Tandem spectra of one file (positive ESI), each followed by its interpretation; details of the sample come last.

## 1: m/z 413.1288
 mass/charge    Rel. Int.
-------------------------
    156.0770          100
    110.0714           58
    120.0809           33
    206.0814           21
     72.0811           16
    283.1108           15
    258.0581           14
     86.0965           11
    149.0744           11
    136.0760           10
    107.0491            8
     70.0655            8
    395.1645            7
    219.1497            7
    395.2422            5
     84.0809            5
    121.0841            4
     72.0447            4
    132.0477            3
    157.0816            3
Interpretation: By mass alone: 156.0770 C6H10N3O2+, 136.0760 C8H10NO+, 120.0809 C8H10N+, 110.0714 C5H8N3+, 107.0491 C7H7O+, 86.0965 C5H12N+, 72.0811 C4H10N+, 70.0655 C4H8N+. Possible markers: 120.0809 (phenylalanine immonium), 110.0714 (histidine immonium). Elutes at 3.3 min.

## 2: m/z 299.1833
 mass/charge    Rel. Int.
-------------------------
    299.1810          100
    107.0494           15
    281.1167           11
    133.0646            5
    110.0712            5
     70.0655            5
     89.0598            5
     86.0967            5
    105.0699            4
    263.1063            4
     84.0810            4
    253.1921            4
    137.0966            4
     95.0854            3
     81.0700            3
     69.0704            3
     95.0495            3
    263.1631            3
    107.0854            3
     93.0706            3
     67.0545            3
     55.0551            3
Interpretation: Losses from the precursor: 2 H2O to 263.1631. By mass alone: 110.0712 C5H8N3+, 107.0854 C8H11+, 105.0699 C8H9+, 95.0854 C7H11+, 95.0495 C6H7O+, 93.0706 C7H9+, 89.0598 C4H9O2+, 86.0967 C5H12N+, 84.0810 C5H10N+, 81.0700 C6H9+, 70.0655 C4H8N+, 69.0704 C5H9+, 67.0545 C5H7+. Possible markers: 110.0712 (histidine immonium), 89.0598 (polyethylene glycol unit), 86.0967 (leucine or isoleucine immonium). Elutes at 3.3 min.

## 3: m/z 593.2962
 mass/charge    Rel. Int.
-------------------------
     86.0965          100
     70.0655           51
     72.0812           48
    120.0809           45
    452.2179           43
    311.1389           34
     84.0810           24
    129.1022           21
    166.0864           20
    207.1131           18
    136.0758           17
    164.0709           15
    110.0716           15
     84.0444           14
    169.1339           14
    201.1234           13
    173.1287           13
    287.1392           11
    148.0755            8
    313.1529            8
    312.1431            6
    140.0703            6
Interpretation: By mass alone: 173.1287 C8H17N2O2+, 169.1339 C9H17N2O+, 136.0758 C8H10NO+, 129.1022 C6H13N2O+, 120.0809 C8H10N+, 86.0965 C5H12N+, 84.0810 C5H10N+, 84.0444 C4H6NO+, 72.0812 C4H10N+, 70.0655 C4H8N+. Possible markers: 136.0758 (tyrosine immonium), 120.0809 (phenylalanine immonium), 86.0965 (leucine or isoleucine immonium). Elutes at 3.3 min.

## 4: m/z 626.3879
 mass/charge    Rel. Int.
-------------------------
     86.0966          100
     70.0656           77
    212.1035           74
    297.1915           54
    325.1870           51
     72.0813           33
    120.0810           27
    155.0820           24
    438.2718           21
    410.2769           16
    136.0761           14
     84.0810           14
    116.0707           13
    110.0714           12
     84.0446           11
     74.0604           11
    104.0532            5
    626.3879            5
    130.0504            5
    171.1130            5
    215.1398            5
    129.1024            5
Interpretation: [M+H]+ of C29H51N7O8; a weak lead is CCC(C)C(NC(=O)CNC(=O)C(CC(C)C)NC(=O)C1CCCN1)C(=O)NC(C(=O)NCC(=O)NCC(=O)O)C(C)CC or something close to it. Elutes at 3.3 min.
Assigned peaks: 70.0656 C4H8N+; 72.0813 C4H10N+; 74.0604 C3H8NO+; 84.0446 C4H6NO+; 84.0810 C5H10N+; 86.0966 C5H12N+; 110.0714 C5H8N3+; 116.0707 C5H10NO2+; 120.0810 C8H10N+; 129.1024 C6H13N2O+; 130.0504 C5H8NO3+; 136.0761 C8H10NO+; 155.0820 C7H11N2O2+; 171.1130 C8H15N2O2+; 212.1035 C9H14N3O3+; 215.1398 C10H19N2O3+; 438.2718 C21H36N5O5+; 626.3879 C29H52N7O8+ (precursor)

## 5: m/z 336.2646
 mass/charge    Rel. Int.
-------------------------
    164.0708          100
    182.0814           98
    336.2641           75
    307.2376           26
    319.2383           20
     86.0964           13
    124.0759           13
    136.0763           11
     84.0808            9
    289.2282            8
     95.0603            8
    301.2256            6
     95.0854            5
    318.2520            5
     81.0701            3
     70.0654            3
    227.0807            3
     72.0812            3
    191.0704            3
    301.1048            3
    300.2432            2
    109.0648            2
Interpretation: Losses from the precursor: NH3 to 319.2383. By mass alone: 136.0763 C8H10NO+, 124.0759 C7H10NO+, 95.0854 C7H11+, 95.0603 C5H7N2+, 86.0964 C5H12N+, 84.0808 C5H10N+. Elutes at 3.3 min.

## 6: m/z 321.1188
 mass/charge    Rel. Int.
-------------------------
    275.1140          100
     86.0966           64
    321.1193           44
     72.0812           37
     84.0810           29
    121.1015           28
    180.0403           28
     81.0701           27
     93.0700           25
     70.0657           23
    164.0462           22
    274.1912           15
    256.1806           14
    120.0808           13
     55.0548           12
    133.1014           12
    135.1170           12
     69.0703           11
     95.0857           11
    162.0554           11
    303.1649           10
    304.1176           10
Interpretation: Likely formula C14H16N4O5 ([M+H]+, ion C14H17N4O5+). This scan alone may not settle the call. Elutes at 3.3 min.
Assigned peaks: 55.0548 C4H7+; 69.0703 C5H9+; 70.0657 C4H8N+; 72.0812 C4H10N+; 81.0701 C6H9+; 84.0810 C5H10N+; 86.0966 C5H12N+; 93.0700 C7H9+; 95.0857 C7H11+; 120.0808 C8H10N+; 121.1015 C9H13+; 133.1014 C10H13+; 135.1170 C10H15+; 162.0554 C9H8NO2+; 164.0462 C7H6N3O2+; 180.0403 C7H6N3O3+; 275.1140 C13H15N4O3+ (CH2O2 lost); 304.1176 C14H16N4O4+•; 321.1193 C14H17N4O5+ (precursor)

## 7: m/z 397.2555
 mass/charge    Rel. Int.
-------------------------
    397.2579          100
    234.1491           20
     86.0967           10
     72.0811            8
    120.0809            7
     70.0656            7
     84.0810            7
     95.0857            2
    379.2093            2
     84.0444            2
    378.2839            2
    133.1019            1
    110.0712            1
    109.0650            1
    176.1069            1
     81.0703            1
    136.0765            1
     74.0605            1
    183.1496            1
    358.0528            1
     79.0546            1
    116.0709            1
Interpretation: By mass alone: 136.0765 C8H10NO+, 133.1019 C10H13+, 120.0809 C8H10N+, 116.0709 C5H10NO2+, 110.0712 C5H8N3+, 109.0650 C7H9O+, 95.0857 C7H11+, 86.0967 C5H12N+, 84.0810 C5H10N+, 84.0444 C4H6NO+, 81.0703 C6H9+, 79.0546 C6H7+, 74.0605 C3H8NO+, 72.0811 C4H10N+, 70.0656 C4H8N+. Possible markers: 120.0809 (phenylalanine immonium), 86.0967 (leucine or isoleucine immonium), 84.0810 (lysine or pipecolate immonium). Ranked ion formulas (unconfirmed): C18H33N6O4+ (90% of fragment height). Elutes at 3.3 min.

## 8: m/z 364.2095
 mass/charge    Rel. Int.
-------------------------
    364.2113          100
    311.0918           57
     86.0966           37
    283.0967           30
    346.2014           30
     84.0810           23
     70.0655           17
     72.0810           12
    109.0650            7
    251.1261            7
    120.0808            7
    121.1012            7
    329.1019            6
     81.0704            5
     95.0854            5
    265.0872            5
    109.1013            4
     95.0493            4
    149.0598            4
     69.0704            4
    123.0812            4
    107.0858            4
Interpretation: Best ion formula, uncertain: C18H31NNaO5+. This scan alone may not settle the call. Elutes at 3.3 min.

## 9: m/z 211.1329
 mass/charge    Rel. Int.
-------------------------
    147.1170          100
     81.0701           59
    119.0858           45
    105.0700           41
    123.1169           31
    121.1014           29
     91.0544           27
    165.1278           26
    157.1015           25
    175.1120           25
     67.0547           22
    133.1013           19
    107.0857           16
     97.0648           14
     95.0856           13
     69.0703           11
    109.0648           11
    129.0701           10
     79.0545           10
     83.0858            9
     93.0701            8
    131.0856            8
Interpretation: Tentatively the lipid FA 12:2;O2 (C12H20O4, [M+H-H2O]+). Elutes at 3.3 min.
Assigned peaks: 67.0547 C5H7+; 69.0703 C5H9+; 79.0545 C6H7+; 81.0701 C6H9+; 83.0858 C6H11+; 91.0544 C7H7+; 93.0701 C7H9+; 95.0856 C7H11+; 97.0648 C6H9O+; 105.0700 C8H9+; 107.0857 C8H11+; 109.0648 C7H9O+; 119.0858 C9H11+ (C3H8O3 lost); 121.1014 C9H13+ (C3H6O3 lost); 123.1169 C9H15+ (C3H4O3 lost); 129.0701 C10H9+ (C2H10O3 lost); 131.0856 C10H11+ (C2H8O3 lost); 133.1013 C10H13+ (C2H6O3 lost); 147.1170 C11H15+ (CH2O2 + H2O lost); 157.1015 C12H13+ (3 H2O lost); 165.1278 C11H17O+ (CH2O2 lost); 175.1120 C12H15O+ (2 H2O lost)

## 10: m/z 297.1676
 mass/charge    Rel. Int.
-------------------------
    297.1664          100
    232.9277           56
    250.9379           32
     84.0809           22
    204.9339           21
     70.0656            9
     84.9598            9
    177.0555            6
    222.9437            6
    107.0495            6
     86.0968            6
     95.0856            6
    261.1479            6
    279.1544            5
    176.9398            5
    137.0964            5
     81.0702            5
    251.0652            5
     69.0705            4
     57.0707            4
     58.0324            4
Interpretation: Reads as inorganic or metal-containing ion. Elutes at 3.3 min.

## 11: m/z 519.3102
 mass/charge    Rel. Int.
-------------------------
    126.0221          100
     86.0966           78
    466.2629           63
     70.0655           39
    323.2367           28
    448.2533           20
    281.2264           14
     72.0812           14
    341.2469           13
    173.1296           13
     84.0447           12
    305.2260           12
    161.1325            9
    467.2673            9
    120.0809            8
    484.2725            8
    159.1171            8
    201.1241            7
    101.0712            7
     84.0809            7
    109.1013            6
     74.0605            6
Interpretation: Best ion formula, uncertain: C25H47N2O7S+. Elutes at 3.4 min.
Chance of each structure for C25H43NO7S [M+NH4]+: CC(CC(=O)NCCS(=O)(=O)O)C1CCC2C3C(O)C(O)C4CC(O)CCC4(C)C3CCC12C (in silico) 0.11; none of these 0.89
Assigned peaks: 70.0655 C4H8N+; 72.0812 C4H10N+; 74.0605 C3H8NO+; 84.0447 C4H6NO+; 84.0809 C5H10N+; 86.0966 C5H12N+; 101.0712 C4H9N2O+; 109.1013 C8H13+; 120.0809 C8H10N+; 126.0221 C2H8NO3S+; 159.1171 C12H15+; 161.1325 C12H17+; 173.1296 C8H17N2O2+; 201.1241 C9H17N2O3+; 281.2264 C21H29+; 341.2469 C23H33O2+; 448.2533 C25H38NO4S+ (H9NO3 lost); 466.2629 C25H40NO5S+ (2 H2O + NH3 lost); 484.2725 C25H42NO6S+ (H2O + NH3 lost)

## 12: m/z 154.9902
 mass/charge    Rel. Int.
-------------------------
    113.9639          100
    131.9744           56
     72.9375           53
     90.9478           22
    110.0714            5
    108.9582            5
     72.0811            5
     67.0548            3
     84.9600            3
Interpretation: Reads as inorganic or metal-containing ion. Elutes at 3.4 min.

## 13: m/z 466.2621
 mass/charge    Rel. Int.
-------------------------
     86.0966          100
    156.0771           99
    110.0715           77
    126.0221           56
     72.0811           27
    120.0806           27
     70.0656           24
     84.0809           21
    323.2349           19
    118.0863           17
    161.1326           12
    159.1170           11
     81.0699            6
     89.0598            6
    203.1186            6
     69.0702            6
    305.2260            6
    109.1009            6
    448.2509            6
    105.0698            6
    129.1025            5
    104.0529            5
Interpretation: The ion is C25H40NO5S+. Class: Steroids and steroid derivatives. This scan alone may not settle the call. Elutes at 3.4 min.
Assigned peaks: 69.0702 C5H9+; 70.0656 C4H8N+; 72.0811 C4H10N+; 81.0699 C6H9+; 84.0809 C5H10N+; 86.0966 C5H12N+; 104.0529 C4H10NS+; 105.0698 C8H9+; 109.1009 C8H13+; 118.0863 C5H12NO2+; 120.0806 C8H10N+; 126.0221 C2H8NO3S+; 159.1170 C12H15+; 161.1326 C12H17+; 305.2260 C23H29+; 448.2509 C25H38NO4S+ (H2O lost)

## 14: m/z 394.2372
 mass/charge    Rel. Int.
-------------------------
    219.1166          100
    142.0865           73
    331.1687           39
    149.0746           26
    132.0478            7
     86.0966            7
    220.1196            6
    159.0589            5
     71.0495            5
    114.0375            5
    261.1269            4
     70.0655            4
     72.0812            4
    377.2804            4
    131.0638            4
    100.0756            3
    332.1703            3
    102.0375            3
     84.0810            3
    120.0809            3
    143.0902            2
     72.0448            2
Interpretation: Ranked ion formulas (unconfirmed): C25H32NO3+ (65% of fragment height); C17H36N3O5S+ (90% of fragment height). The first would be C25H31NO3 as [M+H]+. Assuming C25H32NO3+: fragments: 331.1687 C23H23O2+, 261.1269 C19H17O+, 219.1166 C17H15+, 142.0865 C7H12NO2+, 86.0966 C5H12N+, 71.0495 C4H7O+. Elutes at 3.4 min.

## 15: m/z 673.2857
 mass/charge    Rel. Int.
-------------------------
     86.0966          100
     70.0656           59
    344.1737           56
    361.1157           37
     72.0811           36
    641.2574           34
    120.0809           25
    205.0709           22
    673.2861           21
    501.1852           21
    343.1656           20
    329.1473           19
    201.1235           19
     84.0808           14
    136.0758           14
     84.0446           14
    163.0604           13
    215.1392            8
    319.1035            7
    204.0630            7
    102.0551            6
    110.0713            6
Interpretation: Best ion formula, uncertain: C34H42N4NaO9+. This scan alone may not settle the call. Elutes at 3.4 min.
Assigned peaks: 70.0656 C4H8N+; 72.0811 C4H10N+; 84.0446 C4H6NO+; 84.0808 C5H10N+; 86.0966 C5H12N+; 102.0551 C4H8NO2+; 110.0713 C5H8N3+; 120.0809 C8H10N+; 136.0758 C8H10NO+; 163.0604 C6H11O5+; 201.1235 C9H17N2O3+; 204.0630 C9H11NNaO3+; 205.0709 C8H13O6+; 215.1392 C10H19N2O3+; 344.1737 C20H23N3NaO+; 641.2574 C33H38N4NaO8+ (CH4O lost); 673.2861 C34H42N4NaO9+ (precursor)

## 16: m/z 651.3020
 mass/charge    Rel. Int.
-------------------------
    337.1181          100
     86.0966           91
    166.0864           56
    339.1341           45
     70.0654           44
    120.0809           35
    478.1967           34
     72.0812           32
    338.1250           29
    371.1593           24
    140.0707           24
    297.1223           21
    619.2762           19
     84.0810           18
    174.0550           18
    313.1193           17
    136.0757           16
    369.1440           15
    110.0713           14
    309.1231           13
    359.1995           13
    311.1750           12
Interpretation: Likely formula C34H42N4O9 ([M+H]+, ion C34H43N4O9+). Elutes at 3.4 min.
Assigned peaks: 70.0654 C4H8N+; 72.0812 C4H10N+; 84.0810 C5H10N+; 86.0966 C5H12N+; 110.0713 C5H8N3+; 120.0809 C8H10N+; 136.0757 C8H10NO+; 140.0707 C7H10NO2+; 166.0864 C9H12NO2+; 174.0550 C10H8NO2+; 297.1223 C17H17N2O3+; 309.1231 C18H17N2O3+; 311.1750 C19H23N2O2+; 313.1193 C17H17N2O4+; 337.1181 C19H17N2O4+; 338.1250 C16H20NO7+; 339.1341 C19H19N2O4+; 369.1440 C20H21N2O5+; 371.1593 C20H23N2O5+; 478.1967 C26H28N3O6+; 619.2762 C33H39N4O8+ (CH4O lost)

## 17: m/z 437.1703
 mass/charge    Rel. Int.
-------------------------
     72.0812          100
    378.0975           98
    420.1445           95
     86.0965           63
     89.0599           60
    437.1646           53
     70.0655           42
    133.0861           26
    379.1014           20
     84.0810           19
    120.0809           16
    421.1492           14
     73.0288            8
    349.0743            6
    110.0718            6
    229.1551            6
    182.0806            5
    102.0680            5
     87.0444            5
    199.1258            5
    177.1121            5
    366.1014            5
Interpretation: Losses from the precursor: NH3 to 420.1445, C3H9N to 378.0975. Ranked ion formulas (unconfirmed): C24H25N2O6+ (84% of fragment height); C16H29N4O8S+ (89% of fragment height). Assuming C24H25N2O6+: assigned ions: 420.1445 C24H22NO6+, 378.0975 C21H16NO6+, 182.0806 C9H12NO3+, 120.0809 C8H10N+, 87.0444 C4H7O2+, 86.0965 C5H12N+, 84.0810 C5H10N+, 73.0288 C3H5O2+, 72.0812 C4H10N+, 70.0655 C4H8N+. Elutes at 3.4 min.

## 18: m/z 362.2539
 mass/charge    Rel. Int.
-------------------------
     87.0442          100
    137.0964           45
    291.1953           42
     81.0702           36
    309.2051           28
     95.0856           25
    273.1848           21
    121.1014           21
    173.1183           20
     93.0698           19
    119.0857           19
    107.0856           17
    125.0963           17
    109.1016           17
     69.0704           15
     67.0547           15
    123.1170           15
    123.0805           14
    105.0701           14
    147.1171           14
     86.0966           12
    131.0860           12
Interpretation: [M+NH4]+ of C18H32O6; a weak lead is delta14-9-PhytoF, CCC(O)C=CC(O)C1CC(O)C(CCCCCCCC(=O)O)O1 or something close to it. Elutes at 3.4 min.
Chance of each structure for C18H32O6 [M+NH4]+: delta14-10-PhytoF, CCC(O)C=CC1OC(C(O)CCCCCCCC(=O)O)CC1O 0.13; delta14-9-PhytoF, CCC(O)C=CC(O)C1CC(O)C(CCCCCCCC(=O)O)O1 0.09; delta10-13-PhytoF, CCC1OC(C(O)C=CC(O)CCCCCCCC(=O)O)CC1O 0.04; FA 18:2+4O, CCC(O)C1CC(O)C(C=CC(O)CCCCCCCC(=O)O)O1 0.04; none of these 0.70
Assigned peaks: 67.0547 C5H7+; 69.0704 C5H9+; 81.0702 C6H9+; 87.0442 C4H7O2+; 93.0698 C7H9+; 95.0856 C7H11+; 105.0701 C8H9+; 107.0856 C8H11+; 109.1016 C8H13+; 119.0857 C9H11+; 121.1014 C9H13+; 123.0805 C8H11O+; 123.1170 C9H15+; 125.0963 C8H13O+; 131.0860 C10H11+; 137.0964 C9H13O+; 147.1171 C11H15+; 173.1183 C9H17O3+; 273.1848 C18H25O2+ (H11NO4 lost); 291.1953 C18H27O3+ (H9NO3 lost); 309.2051 C18H29O4+ (2 H2O + NH3 lost)

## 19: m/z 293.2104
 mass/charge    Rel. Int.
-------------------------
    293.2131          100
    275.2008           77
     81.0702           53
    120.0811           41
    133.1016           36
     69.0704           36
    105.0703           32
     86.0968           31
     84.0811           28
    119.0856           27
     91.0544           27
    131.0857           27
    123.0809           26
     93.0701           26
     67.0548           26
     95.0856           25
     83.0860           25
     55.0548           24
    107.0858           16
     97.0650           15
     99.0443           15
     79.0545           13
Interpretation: Losses from the precursor: H2O to 275.2008. By mass alone: 133.1016 C10H13+, 131.0857 C10H11+, 123.0809 C8H11O+, 119.0856 C9H11+, 107.0858 C8H11+, 105.0703 C8H9+, 99.0443 C5H7O2+, 97.0650 C6H9O+, 95.0856 C7H11+, 93.0701 C7H9+, 91.0544 C7H7+, 86.0968 C5H12N+, 84.0811 C5H10N+, 83.0860 C6H11+, 81.0702 C6H9+, 79.0545 C6H7+, 69.0704 C5H9+, 67.0548 C5H7+, 55.0548 C4H7+. Possible markers: 91.0544 (benzyl or tropylium), 86.0968 (leucine or isoleucine immonium), 84.0811 (lysine or pipecolate immonium). Elutes at 3.4 min.

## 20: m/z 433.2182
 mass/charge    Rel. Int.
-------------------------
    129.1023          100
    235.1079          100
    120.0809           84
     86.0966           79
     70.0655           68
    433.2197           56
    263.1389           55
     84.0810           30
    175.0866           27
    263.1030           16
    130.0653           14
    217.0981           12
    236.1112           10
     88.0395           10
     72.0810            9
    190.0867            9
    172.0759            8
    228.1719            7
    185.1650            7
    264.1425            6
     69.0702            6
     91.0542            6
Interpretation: By mass alone: 130.0653 C9H8N+, 129.1023 C6H13N2O+, 120.0809 C8H10N+, 91.0542 C7H7+, 88.0395 C3H6NO2+, 86.0966 C5H12N+, 84.0810 C5H10N+, 72.0810 C4H10N+, 70.0655 C4H8N+, 69.0702 C5H9+. Possible markers: 120.0809 (phenylalanine immonium), 86.0966 (leucine or isoleucine immonium), 84.0810 (lysine or pipecolate immonium). Ranked ion formulas (unconfirmed): C20H29N6O5+ (100% of fragment height). Elutes at 3.4 min.

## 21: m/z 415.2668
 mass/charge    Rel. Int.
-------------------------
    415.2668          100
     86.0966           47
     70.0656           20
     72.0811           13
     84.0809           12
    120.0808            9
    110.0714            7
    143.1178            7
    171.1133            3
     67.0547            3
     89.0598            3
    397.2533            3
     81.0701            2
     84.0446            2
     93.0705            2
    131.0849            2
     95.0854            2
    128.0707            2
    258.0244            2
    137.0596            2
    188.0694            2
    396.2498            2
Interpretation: Ranked ion formulas (unconfirmed): C18H35N6O5+ (94% of fragment height). The first would be C18H34N6O5 as [M+H]+. Assuming C18H35N6O5+: fragments: 171.1133 C8H15N2O2+, 143.1178 C7H15N2O+, 131.0849 C10H11+, 128.0707 C6H10NO2+, 120.0808 C8H10N+, 110.0714 C5H8N3+, 95.0854 C7H11+, 93.0705 C7H9+, 86.0966 C5H12N+, 84.0809 C5H10N+, 84.0446 C4H6NO+, 81.0701 C6H9+, 72.0811 C4H10N+, 70.0656 C4H8N+, 67.0547 C5H7+. Elutes at 3.4 min.

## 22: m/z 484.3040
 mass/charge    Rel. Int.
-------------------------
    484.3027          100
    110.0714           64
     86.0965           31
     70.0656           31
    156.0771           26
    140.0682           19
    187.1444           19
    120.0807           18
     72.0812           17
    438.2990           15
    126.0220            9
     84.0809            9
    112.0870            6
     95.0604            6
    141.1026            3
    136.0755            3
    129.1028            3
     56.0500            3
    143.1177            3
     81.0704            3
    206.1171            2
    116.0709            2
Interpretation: Best ion formula, uncertain: C24H42N3O7+. This scan alone may not settle the call. Elutes at 3.4 min.
Assigned peaks: 56.0500 C3H6N+; 70.0656 C4H8N+; 72.0812 C4H10N+; 81.0704 C6H9+; 84.0809 C5H10N+; 86.0965 C5H12N+; 95.0604 C5H7N2+; 110.0714 C5H8N3+; 112.0870 C5H10N3+; 120.0807 C8H10N+; 129.1028 C6H13N2O+; 136.0755 C8H10NO+; 141.1026 C7H13N2O+; 143.1177 C7H15N2O+; 156.0771 C6H10N3O2+; 187.1444 C9H19N2O2+; 484.3027 C24H42N3O7+ (precursor)
